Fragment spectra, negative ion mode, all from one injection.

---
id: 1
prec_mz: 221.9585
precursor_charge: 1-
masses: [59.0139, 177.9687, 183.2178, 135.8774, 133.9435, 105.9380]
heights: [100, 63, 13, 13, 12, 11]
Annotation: Neutral losses: CO2 to 177.9687. No confident formula. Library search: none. RT 7.4 min. Energy setting: 40.

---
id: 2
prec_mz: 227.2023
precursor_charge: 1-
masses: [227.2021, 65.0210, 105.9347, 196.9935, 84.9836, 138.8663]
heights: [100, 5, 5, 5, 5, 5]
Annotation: Composition C14H27O2-; not identified further. RT 7.4 min. Energy setting: 40.

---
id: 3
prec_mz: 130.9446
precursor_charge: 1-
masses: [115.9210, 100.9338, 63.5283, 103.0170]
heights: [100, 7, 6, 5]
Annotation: Likely inorganic or metal-containing ion. A better scan would help confirm this. (p = 0.78). RT 7.4 min. Energy setting: 40.

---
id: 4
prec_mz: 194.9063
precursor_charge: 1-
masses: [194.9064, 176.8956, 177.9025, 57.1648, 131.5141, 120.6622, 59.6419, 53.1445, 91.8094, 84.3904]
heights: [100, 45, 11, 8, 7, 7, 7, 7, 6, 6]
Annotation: Likely inorganic or metal-containing ion. (p = 0.80). RT 7.5 min. Energy setting: 40.

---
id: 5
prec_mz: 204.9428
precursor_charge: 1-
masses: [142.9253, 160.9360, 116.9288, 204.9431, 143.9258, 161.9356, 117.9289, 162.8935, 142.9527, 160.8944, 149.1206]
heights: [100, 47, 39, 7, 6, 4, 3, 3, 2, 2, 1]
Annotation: Likely inorganic or metal-containing ion. (p = 0.80). RT 7.5 min. Energy setting: 40.

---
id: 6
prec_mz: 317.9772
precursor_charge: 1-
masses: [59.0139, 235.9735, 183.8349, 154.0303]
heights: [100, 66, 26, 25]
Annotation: Reads as salt cluster ion (C6H11NO8PNaK-). (p = 0.84). RT 7.5 min. Energy setting: 40.

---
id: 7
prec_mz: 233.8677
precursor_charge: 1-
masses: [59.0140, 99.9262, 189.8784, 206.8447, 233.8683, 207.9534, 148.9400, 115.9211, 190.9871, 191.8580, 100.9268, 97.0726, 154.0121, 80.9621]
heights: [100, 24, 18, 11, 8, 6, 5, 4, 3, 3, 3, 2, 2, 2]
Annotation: Likely inorganic or metal-containing ion. (p = 0.80). RT 7.5 min. Energy setting: 40.

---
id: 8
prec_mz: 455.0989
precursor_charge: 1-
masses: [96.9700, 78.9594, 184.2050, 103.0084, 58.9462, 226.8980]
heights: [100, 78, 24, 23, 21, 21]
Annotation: Tentatively flavin mononucleotide, Cc1cc2nc3c(O)nc(=O)nc-3n(CC(O)C(O)C(O)COP(=O)(O)O)c2cc1C (C17H21N4O9P, [M-H]-). Class: Pteridines and derivatives. (p = 0.64). RT 7.5 min. Energy setting: 40.
Structure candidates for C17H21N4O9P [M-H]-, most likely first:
  0.64 flavin mononucleotide, Cc1cc2nc3c(O)nc(=O)nc-3n(CC(O)C(O)C(O)COP(=O)(O)O)c2cc1C
  0.04 Cc1ccc2c(nc3c(=O)[nH]c(=O)nc-3n2CC(O)C(O)C(O)COP(=O)(O)O)c1C
  0.03 Cc1cc2nc3c(=O)[nH]c(=O)nc-3n(CC(O)C(OP(=O)(O)O)C(O)CO)c2cc1C
  0.29 not listed
Peak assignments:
  m/z 96.9700 H2O4P-
  m/z 78.9594 O3P-

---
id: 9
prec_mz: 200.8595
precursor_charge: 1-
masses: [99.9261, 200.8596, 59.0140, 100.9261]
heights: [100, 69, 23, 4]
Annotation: Likely inorganic or metal-containing ion. A better scan would help confirm this. (p = 0.78). RT 7.5 min. Energy setting: 40.

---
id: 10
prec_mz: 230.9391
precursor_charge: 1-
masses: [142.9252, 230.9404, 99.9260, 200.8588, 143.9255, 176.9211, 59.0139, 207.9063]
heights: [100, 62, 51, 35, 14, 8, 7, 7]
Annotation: Likely inorganic or metal-containing ion. (p = 0.80) The spectrum may be mixed. RT 7.5 min. Energy setting: 40.

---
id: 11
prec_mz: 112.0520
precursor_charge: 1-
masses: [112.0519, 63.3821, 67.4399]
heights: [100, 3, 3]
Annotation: Composition C4H6N3O-; not identified further. A better scan would help confirm this. RT 7.5 min. Energy setting: 40.

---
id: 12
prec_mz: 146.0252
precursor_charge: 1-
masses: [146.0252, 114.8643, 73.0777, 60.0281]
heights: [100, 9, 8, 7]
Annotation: Ion C8H4NO2-, likely [M-H]- of C8H5NO2; structure open. RT 7.6 min. Energy setting: 40.

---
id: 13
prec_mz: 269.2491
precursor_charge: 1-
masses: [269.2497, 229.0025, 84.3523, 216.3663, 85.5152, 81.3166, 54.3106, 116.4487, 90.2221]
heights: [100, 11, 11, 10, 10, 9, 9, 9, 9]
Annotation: Tentative composition C17H33O2-. A better scan would help confirm this. RT 7.6 min. Energy setting: 40.

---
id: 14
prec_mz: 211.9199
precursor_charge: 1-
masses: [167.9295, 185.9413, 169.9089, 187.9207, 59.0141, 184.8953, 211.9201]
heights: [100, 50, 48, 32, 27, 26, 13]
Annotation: Likely inorganic or metal-containing ion. (p = 0.80). RT 7.6 min. Energy setting: 40.

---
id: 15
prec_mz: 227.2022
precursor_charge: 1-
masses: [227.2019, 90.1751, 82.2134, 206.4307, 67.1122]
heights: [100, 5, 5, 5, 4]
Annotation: Tentative composition C14H27O2-. A better scan would help confirm this. RT 7.6 min. Energy setting: 40.

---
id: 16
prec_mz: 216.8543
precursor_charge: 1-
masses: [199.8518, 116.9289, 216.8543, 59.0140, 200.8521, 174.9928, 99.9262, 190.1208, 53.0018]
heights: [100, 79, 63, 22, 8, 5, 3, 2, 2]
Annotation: Likely inorganic or metal-containing ion. (p = 0.80). RT 7.6 min. Energy setting: 40.

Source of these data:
Organism: Mus musculus
Instrument: Thermo Q Exactive HF hybrid Orbitrap
Genotype: FMR1 knockout
Material: anterior cingulate cortex
Sample metadata: sample source: Anterior Cingulate Cortex
Data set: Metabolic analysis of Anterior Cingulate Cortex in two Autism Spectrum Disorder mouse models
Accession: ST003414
